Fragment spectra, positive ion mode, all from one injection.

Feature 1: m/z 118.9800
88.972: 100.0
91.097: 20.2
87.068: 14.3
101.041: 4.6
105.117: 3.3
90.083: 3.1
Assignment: Reads as inorganic or metal-containing ion. This scan alone may not settle the call. Elutes at 10.3 min.

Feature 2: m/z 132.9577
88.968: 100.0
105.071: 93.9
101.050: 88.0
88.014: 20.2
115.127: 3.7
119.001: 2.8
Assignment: Reads as inorganic or metal-containing ion. This scan alone may not settle the call. Elutes at 10.3 min.

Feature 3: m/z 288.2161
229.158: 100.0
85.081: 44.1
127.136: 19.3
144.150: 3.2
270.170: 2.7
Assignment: Best ion formula, uncertain: C15H30NO4+. This scan alone may not settle the call. Some main peaks are unassigned, so the spectrum may be mixed. Elutes at 10.4 min.

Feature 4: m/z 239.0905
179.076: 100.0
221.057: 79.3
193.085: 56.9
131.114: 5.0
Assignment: Best ion formula, uncertain: C12H15O5+. Some main peaks are unassigned, so the spectrum may be mixed. Elutes at 10.4 min.

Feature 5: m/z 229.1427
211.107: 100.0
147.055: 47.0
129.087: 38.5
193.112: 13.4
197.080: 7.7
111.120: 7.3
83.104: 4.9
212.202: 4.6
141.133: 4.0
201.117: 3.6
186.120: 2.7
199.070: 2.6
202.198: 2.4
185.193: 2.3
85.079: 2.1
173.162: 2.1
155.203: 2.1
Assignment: Best ion formula, uncertain: C12H21O4+. This scan alone may not settle the call. Some main peaks are unassigned, so the spectrum may be mixed. Elutes at 10.4 min.

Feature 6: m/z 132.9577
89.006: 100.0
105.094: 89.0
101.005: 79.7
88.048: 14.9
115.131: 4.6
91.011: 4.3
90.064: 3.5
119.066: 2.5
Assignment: Reads as inorganic or metal-containing ion. This scan alone may not settle the call. Elutes at 10.4 min.

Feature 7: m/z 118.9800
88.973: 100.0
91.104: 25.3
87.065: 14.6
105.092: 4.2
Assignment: Reads as inorganic or metal-containing ion. This scan alone may not settle the call. Elutes at 10.4 min.

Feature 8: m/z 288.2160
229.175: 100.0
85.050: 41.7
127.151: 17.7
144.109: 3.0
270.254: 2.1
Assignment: Best ion formula, uncertain: C15H30NO4+. This scan alone may not settle the call. Some main peaks are unassigned, so the spectrum may be mixed. Elutes at 10.4 min.

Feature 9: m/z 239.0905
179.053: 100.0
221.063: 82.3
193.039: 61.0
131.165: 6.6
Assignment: Best ion formula, uncertain: C12H15O5+. This scan alone may not settle the call. Some main peaks are unassigned, so the spectrum may be mixed. Elutes at 10.4 min.

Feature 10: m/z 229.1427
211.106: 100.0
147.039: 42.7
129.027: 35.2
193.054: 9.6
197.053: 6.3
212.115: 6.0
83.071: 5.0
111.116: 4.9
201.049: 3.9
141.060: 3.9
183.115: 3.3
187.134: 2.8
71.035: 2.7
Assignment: Best ion formula, uncertain: C12H21O4+. This scan alone may not settle the call. Some main peaks are unassigned, so the spectrum may be mixed. Elutes at 10.4 min.

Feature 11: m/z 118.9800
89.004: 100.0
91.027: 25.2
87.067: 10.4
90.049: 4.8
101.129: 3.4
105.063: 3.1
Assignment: Reads as inorganic or metal-containing ion. This scan alone may not settle the call. Elutes at 10.4 min.

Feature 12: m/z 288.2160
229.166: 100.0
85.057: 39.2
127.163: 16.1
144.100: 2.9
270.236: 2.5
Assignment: Best ion formula, uncertain: C15H30NO4+. This scan alone may not settle the call. Elutes at 10.4 min.

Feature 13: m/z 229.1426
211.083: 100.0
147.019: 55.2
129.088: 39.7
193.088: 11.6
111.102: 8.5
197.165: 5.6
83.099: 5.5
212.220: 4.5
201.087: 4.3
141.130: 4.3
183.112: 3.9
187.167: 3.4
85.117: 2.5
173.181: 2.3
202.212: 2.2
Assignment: Best ion formula, uncertain: C12H21O4+. This scan alone may not settle the call. Some main peaks are unassigned, so the spectrum may be mixed. Elutes at 10.4 min.

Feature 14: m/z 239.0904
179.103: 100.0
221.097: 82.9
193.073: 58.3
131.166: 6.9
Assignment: Best ion formula, uncertain: C12H15O5+. This scan alone may not settle the call. Some main peaks are unassigned, so the spectrum may be mixed. Elutes at 10.4 min.

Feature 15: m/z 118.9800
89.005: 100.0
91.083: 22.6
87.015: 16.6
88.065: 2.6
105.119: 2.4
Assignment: Reads as inorganic or metal-containing ion. This scan alone may not settle the call. Elutes at 10.4 min.

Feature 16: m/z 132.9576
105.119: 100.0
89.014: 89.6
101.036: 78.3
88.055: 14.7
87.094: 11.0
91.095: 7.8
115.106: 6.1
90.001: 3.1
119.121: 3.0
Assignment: Reads as inorganic or metal-containing ion. This scan alone may not settle the call. Elutes at 10.4 min.

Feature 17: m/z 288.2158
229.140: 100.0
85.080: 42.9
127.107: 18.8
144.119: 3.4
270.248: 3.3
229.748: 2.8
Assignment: Best ion formula, uncertain: C15H30NO4+. This scan alone may not settle the call. Some main peaks are unassigned, so the spectrum may be mixed. Elutes at 10.4 min.

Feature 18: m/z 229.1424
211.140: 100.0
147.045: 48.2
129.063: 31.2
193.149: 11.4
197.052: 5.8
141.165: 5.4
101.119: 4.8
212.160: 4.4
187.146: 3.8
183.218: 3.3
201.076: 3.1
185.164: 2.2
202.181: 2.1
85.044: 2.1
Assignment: Best ion formula, uncertain: C12H21O4+. This scan alone may not settle the call. Some main peaks are unassigned, so the spectrum may be mixed. Elutes at 10.4 min.

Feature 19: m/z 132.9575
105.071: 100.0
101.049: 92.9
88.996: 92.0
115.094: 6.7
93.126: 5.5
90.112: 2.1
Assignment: Reads as inorganic or metal-containing ion. This scan alone may not settle the call. Elutes at 10.4 min.

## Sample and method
Organism or sample type: Homo sapiens
MS platform: LTQ Orbitrap Velos (Thermo Scientific)
Material: maternal plasma
Dataset: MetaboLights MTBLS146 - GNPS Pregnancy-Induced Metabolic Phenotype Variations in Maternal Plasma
